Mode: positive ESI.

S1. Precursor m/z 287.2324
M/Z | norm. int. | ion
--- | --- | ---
109.1006 | 63 | C8H13+ (C7H18N2O3 lost)
127.1094 | 263 | 
128.1114 | 40 | 
184.1690 | 1000 | C11H22NO+ (piece *CCCNC(=O)CCCCCCC)
185.1712 | 128 | 
Which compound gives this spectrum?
[M+H]+ of C15H30N2O3, probably carboxymethyl-dimethyl-[3-(octanoylamino)propyl]azanium, CCCCCCCC(=O)NCCC[N+](C)(C)CC(=O)[O-]. Eluted at 4.4 min.
Ranked candidates for C15H30N2O3 [M+H]+: carboxymethyl-dimethyl-[3-(octanoylamino)propyl]azanium, CCCCCCCC(=O)NCCC[N+](C)(C)CC(=O)[O-] 82% | none of these 18%

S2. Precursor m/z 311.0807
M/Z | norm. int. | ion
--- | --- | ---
92.0504 | 65 | C6H6N+ (piece *c1ccc(N)cc1)
108.0435 | 352 | C6H6NO+
127.0489 | 70 | C5H7N2O2+ (C7H8N2O2S lost)
140.0451 | 41 | C5H6N3O2+ (C7H9NO2S lost)
141.0525 | 123 | 
154.0580 | 269 | 
155.0671 | 100 | 
156.0108 | 674 | C6H6NO2S+ (piece *S(=O)(=O)c1ccc(N)cc1)
156.0759 | 1000 | C6H10N3O2+ (piece *Nc1cc(OC)nc(OC)n1)
157.0110 | 67 | 
157.0506 | 59 | 
157.0791 | 144 | 
173.0578 | 125 | 
218.0214 | 142 | 
230.0768 | 114 | 
236.0332 | 38 | 
245.1005 | 157 | C12H13N4O2+ (H2O2S lost)
311.0780 | 299 | C12H15N4O4S+ precursor
Identity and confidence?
[M+H]+ of C12H14N4O4S, probably Sulfadimethoxine, COc1cc(NS(=O)(=O)c2ccc(N)cc2)nc(OC)n1. Class: Benzene and substituted derivatives. Eluted at 4.7 min.
Ranked candidates for C12H14N4O4S [M+H]+: Sulfadimethoxine, COc1cc(NS(=O)(=O)c2ccc(N)cc2)nc(OC)n1 78% | sulphamoprine, COc1cc(OC)nc(NS(=O)(=O)c2ccc(N)cc2)n1 9% | Sulfadoxine, COc1ncnc(NS(=O)(=O)c2ccc(N)cc2)c1OC 5% | none of these 8%

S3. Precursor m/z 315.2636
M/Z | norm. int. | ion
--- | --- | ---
95.0859 | 29 | 
155.1417 | 148 | C10H19O+ (C7H16N2O2 lost)
212.1996 | 1000 | C13H26NO+ (C4H9NO2 lost)
213.2038 | 123 | 
Best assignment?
Tentatively 2-[3-(decanoylamino)propyl-dimethylazaniumyl]acetate, CCCCCCCCCC(=O)NCCC[N+](C)(C)CC(=O)[O-] (C17H34N2O3, [M+H]+). Eluted at 5.4 min.
Ranked candidates for C17H34N2O3 [M+H]+: 2-[3-(decanoylamino)propyl-dimethylazaniumyl]acetate, CCCCCCCCCC(=O)NCCC[N+](C)(C)CC(=O)[O-] 54% | none of these 46%

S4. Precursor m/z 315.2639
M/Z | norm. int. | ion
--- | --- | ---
137.1306 | 43 | C10H17+ (C7H18N2O3 lost)
155.1415 | 169 | C10H19O+ (C7H16N2O2 lost)
212.1992 | 1000 | C13H26NO+ (C4H9NO2 lost)
213.2034 | 176 | 
Annotation?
Tentatively 2-[3-(decanoylamino)propyl-dimethylazaniumyl]acetate, CCCCCCCCCC(=O)NCCC[N+](C)(C)CC(=O)[O-] (C17H34N2O3, [M+H]+). Eluted at 5.4 min.
Ranked candidates for C17H34N2O3 [M+H]+: 2-[3-(decanoylamino)propyl-dimethylazaniumyl]acetate, CCCCCCCCCC(=O)NCCC[N+](C)(C)CC(=O)[O-] 54% | none of these 46%

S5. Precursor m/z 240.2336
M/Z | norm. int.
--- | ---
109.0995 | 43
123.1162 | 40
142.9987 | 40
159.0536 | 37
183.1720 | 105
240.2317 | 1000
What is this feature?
Tentative composition C15H30NO+. This scan alone may not settle the call. Eluted at 6.1 min.

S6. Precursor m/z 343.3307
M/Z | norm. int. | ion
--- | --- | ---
255.2289 | 204 | C16H31O2+ (C4H12N2 lost)
282.2778 | 1000 | C18H36NO+ (C2H7NO lost)
283.2823 | 164 | 
284.2875 | 57 | 
326.3051 | 151 | C20H40NO2+ (NH3 lost)
327.3094 | 68 | 
Identity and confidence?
C20H43N2O2+; most likely C20H42N2O2 as [M+H]+. No structure assigned. Eluted at 7.5 min.
Ranked candidates for C20H42N2O2 [M+H]+: N-[2-(2-hydroxyethylamino)ethyl]hexadecanamide, CCCCCCCCCCCCCCCC(=O)NCCNCCO 30% | CCCCCCCCCCCCCCCC(=O)N(CCN)CCO (in silico) 9% | none of these 61%

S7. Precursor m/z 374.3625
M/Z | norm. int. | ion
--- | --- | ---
102.0910 | 94 | C5H12NO+
297.2366 | 55 | 
312.3241 | 995 | C20H42NO+ (C2H6O2 lost)
313.3267 | 311 | 
356.3488 | 197 | C22H46NO2+ (H2O lost)
357.3452 | 73 | 
374.3616 | 1000 | C22H48NO3+ precursor
What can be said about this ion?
[M+H]+ of C22H47NO3; probably 2-[hexadecyl-[2-(2-hydroxyethoxy)ethyl]amino]ethanol, CCCCCCCCCCCCCCCCN(CCO)CCOCCO or a near isomer. Class: Organonitrogen compounds. Eluted at 7.9 min.
Ranked candidates for C22H47NO3 [M+H]+: 2-[hexadecyl-[2-(2-hydroxyethoxy)ethyl]amino]ethanol, CCCCCCCCCCCCCCCCN(CCO)CCOCCO 72% | none of these 28%

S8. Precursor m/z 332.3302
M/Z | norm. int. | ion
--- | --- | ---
91.0537 | 191 | C7H7+
240.2667 | 1000 | C16H34N+ (C7H8 lost)
241.2701 | 173 | 
332.3292 | 904 | C23H42N+ precursor
What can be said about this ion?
[M]+ of C23H42N; a weak lead is dodecyl-[(4-ethylphenyl)methyl]-dimethylazanium, CCCCCCCCCCCC[N+](C)(C)Cc1ccc(CC)cc1 or something close to it. This scan alone may not settle the call. Eluted at 8.4 min.
Ranked candidates for C23H42N [M]+: dodecyl-[(4-ethylphenyl)methyl]-dimethylazanium, CCCCCCCCCCCC[N+](C)(C)Cc1ccc(CC)cc1 54% | none of these 46%

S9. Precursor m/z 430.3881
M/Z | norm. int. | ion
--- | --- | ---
311.2933 | 1000 | C20H39O2+ (C5H13NO2 lost)
312.2962 | 228 | 
313.3006 | 21 | 
430.3869 | 97 | C25H52NO4+ precursor
Identity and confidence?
[M]+ of C25H52NO4; a weak lead is bis(2-hydroxyethyl)-methyl-(2-octadecanoyloxyethyl)azanium, CCCCCCCCCCCCCCCCCC(=O)OCC[N+](C)(CCO)CCO or something close to it. Eluted at 8.9 min.
Ranked candidates: bis(2-hydroxyethyl)-methyl-(2-octadecanoyloxyethyl)azanium, CCCCCCCCCCCCCCCCCC(=O)OCC[N+](C)(CCO)CCO as [M]+ 62% | 2-(2-prop-2-enoxyethoxy)ethyl octadecanoate, C=CCOCCOCCOC(=O)CCCCCCCCCCCCCCCCC as [M+NH4]+ 4% | 2-[2-[2-(methylamino)ethoxy]ethoxy]ethyl octadecanoate, CCCCCCCCCCCCCCCCCC(=O)OCCOCCOCCNC as [M+H]+ 3% | none of these 31%

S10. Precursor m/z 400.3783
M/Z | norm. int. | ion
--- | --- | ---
311.2942 | 1000 | C20H39O2+ (C4H11NO lost)
312.2961 | 199 | 
313.2987 | 41 | 
400.3777 | 109 | C24H50NO3+ precursor
Which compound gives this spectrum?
[M]+ of C24H50NO3; a weak lead is 2-hydroxyethyl-dimethyl-(2-octadecanoyloxyethyl)azanium, CCCCCCCCCCCCCCCCCC(=O)OCC[N+](C)(C)CCO or something close to it. Eluted at 9.1 min.
Ranked candidates for C24H50NO3 [M]+: 2-hydroxyethyl-dimethyl-(2-octadecanoyloxyethyl)azanium, CCCCCCCCCCCCCCCCCC(=O)OCC[N+](C)(C)CCO 59% | none of these 41%

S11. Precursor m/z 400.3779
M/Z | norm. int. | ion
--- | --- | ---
311.2935 | 1000 | C20H39O2+ (C4H11NO lost)
312.2955 | 271 | 
313.2997 | 28 | 
400.3773 | 128 | C24H50NO3+ precursor
Best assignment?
[M]+ of C24H50NO3; a weak lead is 2-hydroxyethyl-dimethyl-(2-octadecanoyloxyethyl)azanium, CCCCCCCCCCCCCCCCCC(=O)OCC[N+](C)(C)CCO or something close to it. Eluted at 9.1 min.
Ranked candidates for C24H50NO3 [M]+: 2-hydroxyethyl-dimethyl-(2-octadecanoyloxyethyl)azanium, CCCCCCCCCCCCCCCCCC(=O)OCC[N+](C)(C)CCO 59% | none of these 41%

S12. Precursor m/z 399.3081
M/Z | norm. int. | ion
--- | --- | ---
311.2930 | 181 | C20H39O2+ (CH5NaO3 lost)
312.2971 | 42 | 
313.2999 | 5 | 
399.3079 | 1000 | C21H44NaO5+ precursor
What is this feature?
[M+Na]+ of C21H44O5; a weak lead is 2-[2-[2-(2-tridecan-7-yloxyethoxy)ethoxy]ethoxy]ethanol, CCCCCCC(CCCCCC)OCCOCCOCCOCCO or something close to it. Class: Organooxygen compounds. This ion alone may not settle the call. Eluted at 9.2 min.

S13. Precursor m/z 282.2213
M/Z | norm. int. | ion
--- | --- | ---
134.0950 | 264 | C9H12N+ (C11H16 lost)
135.1004 | 57 | 
148.1131 | 47 | C10H14N+ (piece *Nc1ccc(C(C)(C)C)cc1)
170.1011 | 37 | 
226.1572 | 58 | C16H20N+ (piece *c1ccc(Nc2ccc(C(C)(C)C)cc2)cc1)
227.1635 | 33 | 
282.2218 | 1000 | C20H28N+ precursor
Which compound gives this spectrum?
[M+H]+ of C20H27N, probably DBDPA, CC(C)(C)c1ccc(Nc2ccc(C(C)(C)C)cc2)cc1. Class: Benzene and substituted derivatives. Eluted at 9.9 min.
Ranked candidates for C20H27N [M+H]+: DBDPA, CC(C)(C)c1ccc(Nc2ccc(C(C)(C)C)cc2)cc1 75% | 4-butyl-N-(4-tert-butylphenyl)aniline, CCCCc1ccc(Nc2ccc(C(C)(C)C)cc2)cc1 4% | none of these 21%

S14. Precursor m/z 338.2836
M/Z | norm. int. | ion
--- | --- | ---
134.0964 | 449 | C9H12N+
135.0978 | 45 | 
266.1886 | 161 | C19H24N+ (piece *C(C)(C)c1ccc(Nc2ccc(C(C)(C)C)cc2)cc1)
267.1957 | 96 | 
338.2841 | 1000 | C24H36N+ precursor
Identity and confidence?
[M+H]+ of C24H35N, probably CC(C)(C)CC(C)(C)c1ccc(Nc2ccc(C(C)(C)C)cc2)cc1. Class: Benzene and substituted derivatives. Eluted at 11.0 min.
Ranked candidates for C24H35N [M+H]+: CC(C)(C)CC(C)(C)c1ccc(Nc2ccc(C(C)(C)C)cc2)cc1 75% | none of these 25%

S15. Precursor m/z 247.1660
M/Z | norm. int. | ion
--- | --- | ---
107.0599 | 82 | C6H7N2+ (C6H12N4 lost)
124.0865 | 1000 | C6H10N3+ (C6H9N3 lost)
125.0888 | 106 | 
148.0858 | 329 | C8H10N3+ (C4H9N3 lost)
149.0874 | 29 | 
165.1127 | 102 | C8H13N4+ (C4H6N2 lost)
189.1117 | 57 | C10H13N4+ (C2H6N2 lost)
206.1395 | 46 | C10H16N5+ (C2H3N lost)
Best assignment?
Tentative composition C12H19N6+. Eluted at 14.3 min.

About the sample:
Organism listed for the study: Homo sapiens
Instrument: maXis
Preparation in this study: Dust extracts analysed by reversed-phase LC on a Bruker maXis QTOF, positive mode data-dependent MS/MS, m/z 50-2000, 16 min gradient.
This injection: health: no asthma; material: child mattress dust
Study: Mattress Dust
Repository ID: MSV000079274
